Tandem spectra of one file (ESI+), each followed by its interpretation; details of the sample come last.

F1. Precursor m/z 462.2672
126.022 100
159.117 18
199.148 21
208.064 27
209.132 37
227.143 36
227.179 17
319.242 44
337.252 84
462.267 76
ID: Tentative composition C26H40NO4S+. It comes off at 249 s.
Peaks: 126.022: C2H8NO3S+ | 159.117: C12H15+ | 199.148: C15H19+ | 208.064: C7H14NO4S+ | 209.132: C16H17+ | 227.143: C16H19O+ | 227.179: C17H23+ | 319.242: C24H31+ (C2H9NO4S lost) | 337.252: C24H33O+ (C2H7NO3S lost) | 462.267: C26H40NO4S+ (precursor)

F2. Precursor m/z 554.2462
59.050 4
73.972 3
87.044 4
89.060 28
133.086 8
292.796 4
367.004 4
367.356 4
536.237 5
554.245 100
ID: Precursor loses H2O to 536.237. Low-mass fragments fit 89.060 C4H9O2+, 87.044 C4H7O2+, 59.050 C3H7O+. Often a marker: 89.060 (polyethylene glycol unit); isomers are possible. Tentative formulas, best first: C27H37N3NaO8+ (57% of fragment height). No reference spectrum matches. It comes off at 249 s.

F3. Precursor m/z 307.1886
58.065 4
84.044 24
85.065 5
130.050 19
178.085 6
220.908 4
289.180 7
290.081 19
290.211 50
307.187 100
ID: Low-mass fragments fit 85.065 C5H9O+, 84.044 C4H6NO+, 58.065 C3H8N+. Often a marker: 84.044 (glutamate or glutamine fragment); isomers are possible. Formula: undetermined. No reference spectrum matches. It comes off at 251 s.

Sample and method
Species: Mus musculus
Mass spectrometer: Q Exactive
Study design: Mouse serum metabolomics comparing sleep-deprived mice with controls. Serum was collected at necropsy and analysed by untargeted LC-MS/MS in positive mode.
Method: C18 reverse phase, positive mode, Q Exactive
Material: serum
Extract: methanol-water (4:1)
Strain: C57BL/6N
Treatment: sleep deprivation
Dataset: ONR Primary - plasma
Repository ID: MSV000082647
